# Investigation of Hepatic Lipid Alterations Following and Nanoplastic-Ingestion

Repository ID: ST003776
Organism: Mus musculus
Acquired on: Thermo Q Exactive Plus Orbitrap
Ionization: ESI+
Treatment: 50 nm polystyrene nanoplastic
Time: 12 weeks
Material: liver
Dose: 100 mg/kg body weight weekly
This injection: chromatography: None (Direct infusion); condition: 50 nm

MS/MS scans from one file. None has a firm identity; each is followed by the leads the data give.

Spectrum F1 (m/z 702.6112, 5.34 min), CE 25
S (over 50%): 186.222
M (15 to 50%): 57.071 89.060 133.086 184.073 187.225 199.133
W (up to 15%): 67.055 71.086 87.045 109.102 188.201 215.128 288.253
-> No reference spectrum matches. No formula scored well. Small ions: 109.102 C8H13+, 89.060 C4H9O2+, 87.045 C4H7O2+, 71.086 C5H11+, 67.055 C5H7+.

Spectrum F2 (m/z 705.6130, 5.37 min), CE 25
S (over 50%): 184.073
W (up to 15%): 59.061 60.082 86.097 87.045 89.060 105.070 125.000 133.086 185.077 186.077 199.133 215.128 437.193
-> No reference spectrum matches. No formula scored well. Small ions: 105.070 C8H9+, 89.060 C4H9O2+, 86.097 C5H12N+.

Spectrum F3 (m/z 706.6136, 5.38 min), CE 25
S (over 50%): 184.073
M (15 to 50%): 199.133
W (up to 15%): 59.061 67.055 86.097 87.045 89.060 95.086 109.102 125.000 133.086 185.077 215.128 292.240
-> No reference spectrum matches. No formula scored well. Small ions: 89.060 C4H9O2+, 86.097 C5H12N+.

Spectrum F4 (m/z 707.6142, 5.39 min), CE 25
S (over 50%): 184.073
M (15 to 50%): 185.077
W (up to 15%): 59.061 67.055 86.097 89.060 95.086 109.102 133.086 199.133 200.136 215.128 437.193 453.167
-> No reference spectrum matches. No formula scored well. Small ions: 109.102 C8H13+, 95.086 C7H11+, 89.060 C4H9O2+, 86.097 C5H12N+, 59.061 C2H7N2+.

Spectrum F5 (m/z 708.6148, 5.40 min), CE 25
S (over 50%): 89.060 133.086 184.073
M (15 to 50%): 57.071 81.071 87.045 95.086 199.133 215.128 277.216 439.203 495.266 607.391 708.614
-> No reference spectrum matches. No formula scored well. Small ions: 95.086 C7H11+, 89.060 C4H9O2+, 87.045 C4H7O2+, 81.071 C6H9+.

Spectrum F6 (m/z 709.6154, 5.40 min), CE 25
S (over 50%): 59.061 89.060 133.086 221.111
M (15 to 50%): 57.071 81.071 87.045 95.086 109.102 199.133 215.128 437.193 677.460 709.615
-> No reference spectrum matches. No formula scored well. Small ions: 109.102 C8H13+, 95.086 C7H11+, 89.060 C4H9O2+, 87.045 C4H7O2+, 81.071 C6H9+, 59.061 C2H7N2+.

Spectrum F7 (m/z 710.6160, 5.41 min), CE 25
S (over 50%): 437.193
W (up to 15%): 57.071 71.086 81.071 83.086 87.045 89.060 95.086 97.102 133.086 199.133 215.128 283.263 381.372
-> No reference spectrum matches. No formula scored well. Small ions: 97.102 C7H13+, 89.060 C4H9O2+, 83.086 C6H11+.

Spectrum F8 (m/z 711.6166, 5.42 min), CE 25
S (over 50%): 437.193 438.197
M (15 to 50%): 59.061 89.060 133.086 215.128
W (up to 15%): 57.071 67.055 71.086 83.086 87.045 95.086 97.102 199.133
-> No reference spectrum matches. No formula scored well. Small ions: 97.102 C7H13+, 95.086 C7H11+, 89.060 C4H9O2+, 87.045 C4H7O2+, 83.086 C6H11+, 71.086 C5H11+, 67.055 C5H7+, 59.061 C2H7N2+.

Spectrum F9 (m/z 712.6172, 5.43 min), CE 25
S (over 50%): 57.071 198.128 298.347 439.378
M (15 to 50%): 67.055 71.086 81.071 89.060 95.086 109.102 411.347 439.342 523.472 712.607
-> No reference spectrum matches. No formula scored well. Small ions: 109.102 C8H13+, 95.086 C7H11+, 89.060 C4H9O2+, 81.071 C6H9+, 71.086 C5H11+, 67.055 C5H7+, 57.071 C4H9+.

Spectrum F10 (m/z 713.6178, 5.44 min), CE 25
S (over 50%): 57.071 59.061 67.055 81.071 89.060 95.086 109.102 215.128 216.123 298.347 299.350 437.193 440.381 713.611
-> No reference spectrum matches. No formula scored well. Small ions: 109.102 C8H13+, 95.086 C7H11+, 89.060 C4H9O2+, 81.071 C6H9+, 67.055 C5H7+, 59.061 C2H7N2+, 57.071 C4H9+.

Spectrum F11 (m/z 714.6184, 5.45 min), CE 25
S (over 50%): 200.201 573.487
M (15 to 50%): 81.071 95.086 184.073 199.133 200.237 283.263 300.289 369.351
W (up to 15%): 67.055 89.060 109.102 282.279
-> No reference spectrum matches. No formula scored well. Small ions: 109.102 C8H13+, 95.086 C7H11+, 89.060 C4H9O2+, 81.071 C6H9+, 67.055 C5H7+.

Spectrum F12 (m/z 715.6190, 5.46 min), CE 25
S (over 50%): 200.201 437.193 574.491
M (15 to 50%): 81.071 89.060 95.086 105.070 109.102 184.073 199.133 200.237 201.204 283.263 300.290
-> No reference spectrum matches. No formula scored well. Small ions: 109.102 C8H13+, 105.070 C8H9+, 95.086 C7H11+, 89.060 C4H9O2+, 81.071 C6H9+.

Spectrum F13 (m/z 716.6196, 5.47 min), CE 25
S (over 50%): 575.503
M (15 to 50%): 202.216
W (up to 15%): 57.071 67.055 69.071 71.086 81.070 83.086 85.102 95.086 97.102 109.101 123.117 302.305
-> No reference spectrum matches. No formula scored well. Small ions: 109.101 C8H13+, 95.086 C7H11+, 85.102 C6H13+, 83.086 C6H11+, 81.070 C6H9+, 71.086 C5H11+, 69.071 C5H9+, 67.055 C5H7+, 57.071 C4H9+.

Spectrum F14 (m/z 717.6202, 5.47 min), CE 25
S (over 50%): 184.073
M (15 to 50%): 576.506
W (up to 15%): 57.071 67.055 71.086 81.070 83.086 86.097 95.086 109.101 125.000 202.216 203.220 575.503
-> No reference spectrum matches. No formula scored well. Small ions: 95.086 C7H11+, 86.097 C5H12N+, 81.070 C6H9+.

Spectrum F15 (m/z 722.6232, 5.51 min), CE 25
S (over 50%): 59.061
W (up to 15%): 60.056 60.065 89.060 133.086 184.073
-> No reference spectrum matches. No formula scored well. Small ions: 89.060 C4H9O2+, 59.061 C2H7N2+.

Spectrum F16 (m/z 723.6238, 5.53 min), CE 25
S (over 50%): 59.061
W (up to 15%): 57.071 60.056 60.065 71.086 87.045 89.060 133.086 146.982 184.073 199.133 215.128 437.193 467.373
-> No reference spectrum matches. No formula scored well. Small ions: 89.060 C4H9O2+, 59.061 C2H7N2+.

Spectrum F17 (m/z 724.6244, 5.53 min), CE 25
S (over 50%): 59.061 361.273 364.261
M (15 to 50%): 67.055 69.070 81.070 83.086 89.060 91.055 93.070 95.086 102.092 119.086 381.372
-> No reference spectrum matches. No formula scored well. Small ions: 102.092 C5H12NO+, 95.086 C7H11+, 93.070 C7H9+, 91.055 C7H7+, 89.060 C4H9O2+, 83.086 C6H11+, 81.070 C6H9+, 69.070 C5H9+, 67.055 C5H7+, 59.061 C2H7N2+.

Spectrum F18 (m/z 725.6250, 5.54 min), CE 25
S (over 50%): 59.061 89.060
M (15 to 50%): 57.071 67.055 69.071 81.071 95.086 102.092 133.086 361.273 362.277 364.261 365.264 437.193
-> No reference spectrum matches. No formula scored well. Small ions: 102.092 C5H12NO+, 95.086 C7H11+, 89.060 C4H9O2+, 81.071 C6H9+, 69.071 C5H9+, 67.055 C5H7+, 59.061 C2H7N2+, 57.071 C4H9+.

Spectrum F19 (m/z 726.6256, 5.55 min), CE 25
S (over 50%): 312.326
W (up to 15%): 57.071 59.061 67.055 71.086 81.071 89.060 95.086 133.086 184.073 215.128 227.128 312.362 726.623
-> Tentative composition C43H84NO7+.

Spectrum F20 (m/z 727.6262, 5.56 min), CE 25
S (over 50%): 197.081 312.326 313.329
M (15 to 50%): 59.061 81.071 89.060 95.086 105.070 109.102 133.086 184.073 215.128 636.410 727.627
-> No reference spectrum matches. No formula scored well. Small ions: 109.102 C8H13+, 105.070 C8H9+, 95.086 C7H11+, 89.060 C4H9O2+, 81.071 C6H9+, 59.061 C2H7N2+.

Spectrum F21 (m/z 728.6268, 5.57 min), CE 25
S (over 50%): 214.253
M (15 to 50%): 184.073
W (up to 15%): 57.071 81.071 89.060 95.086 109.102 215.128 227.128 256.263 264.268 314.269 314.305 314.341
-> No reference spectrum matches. No formula scored well. Small ions: 109.102 C8H13+, 95.086 C7H11+, 89.060 C4H9O2+, 81.071 C6H9+.

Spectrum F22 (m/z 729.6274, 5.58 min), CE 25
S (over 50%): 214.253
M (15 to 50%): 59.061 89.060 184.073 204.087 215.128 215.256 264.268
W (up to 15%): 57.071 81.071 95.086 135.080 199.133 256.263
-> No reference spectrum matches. No formula scored well. Small ions: 95.086 C7H11+, 89.060 C4H9O2+, 81.071 C6H9+, 59.061 C2H7N2+.

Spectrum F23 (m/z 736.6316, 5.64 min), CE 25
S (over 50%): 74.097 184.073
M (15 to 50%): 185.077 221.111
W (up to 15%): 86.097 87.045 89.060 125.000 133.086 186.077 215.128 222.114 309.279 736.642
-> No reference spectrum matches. No formula scored well. Small ions: 89.060 C4H9O2+, 86.097 C5H12N+, 74.097 C4H12N+.

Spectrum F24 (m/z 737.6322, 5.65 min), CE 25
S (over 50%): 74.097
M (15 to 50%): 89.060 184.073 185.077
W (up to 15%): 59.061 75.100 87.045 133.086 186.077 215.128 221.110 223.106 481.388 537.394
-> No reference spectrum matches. No formula scored well. Small ions: 89.060 C4H9O2+, 87.045 C4H7O2+, 74.097 C4H12N+, 59.061 C2H7N2+.

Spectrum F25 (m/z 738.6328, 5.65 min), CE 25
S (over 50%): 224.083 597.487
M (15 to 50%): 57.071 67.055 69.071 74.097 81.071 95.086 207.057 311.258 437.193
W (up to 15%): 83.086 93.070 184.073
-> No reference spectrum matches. No formula scored well. Small ions: 95.086 C7H11+, 93.070 C7H9+, 83.086 C6H11+, 81.071 C6H9+, 74.097 C4H12N+, 69.071 C5H9+, 67.055 C5H7+, 57.071 C4H9+.

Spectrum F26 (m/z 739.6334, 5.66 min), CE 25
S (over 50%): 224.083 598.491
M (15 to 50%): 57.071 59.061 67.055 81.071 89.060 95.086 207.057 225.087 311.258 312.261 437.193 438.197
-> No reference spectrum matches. No formula scored well. Small ions: 95.086 C7H11+, 89.060 C4H9O2+, 81.071 C6H9+, 67.055 C5H7+, 59.061 C2H7N2+.

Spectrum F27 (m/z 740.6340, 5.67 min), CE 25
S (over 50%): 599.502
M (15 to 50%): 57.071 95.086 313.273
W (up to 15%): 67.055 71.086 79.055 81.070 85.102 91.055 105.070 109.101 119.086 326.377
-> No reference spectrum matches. No formula scored well. Small ions: 105.070 C8H9+, 95.086 C7H11+, 91.055 C7H7+, 85.102 C6H13+, 81.070 C6H9+, 79.055 C6H7+, 71.086 C5H11+, 67.055 C5H7+, 57.071 C4H9+.

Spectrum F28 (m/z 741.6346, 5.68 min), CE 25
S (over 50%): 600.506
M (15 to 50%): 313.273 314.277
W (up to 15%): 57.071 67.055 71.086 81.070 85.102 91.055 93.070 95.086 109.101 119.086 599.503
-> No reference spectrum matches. No formula scored well. Small ions: 95.086 C7H11+, 93.070 C7H9+, 91.055 C7H7+, 85.102 C6H13+, 81.070 C6H9+, 71.086 C5H11+, 67.055 C5H7+, 57.071 C4H9+.

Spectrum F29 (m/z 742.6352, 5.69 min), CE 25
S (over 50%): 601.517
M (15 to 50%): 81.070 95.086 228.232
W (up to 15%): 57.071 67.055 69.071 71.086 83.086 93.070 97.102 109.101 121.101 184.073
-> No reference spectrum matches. No formula scored well. Small ions: 109.101 C8H13+, 97.102 C7H13+, 95.086 C7H11+, 93.070 C7H9+, 83.086 C6H11+, 81.070 C6H9+, 69.071 C5H9+, 67.055 C5H7+, 57.071 C4H9+.
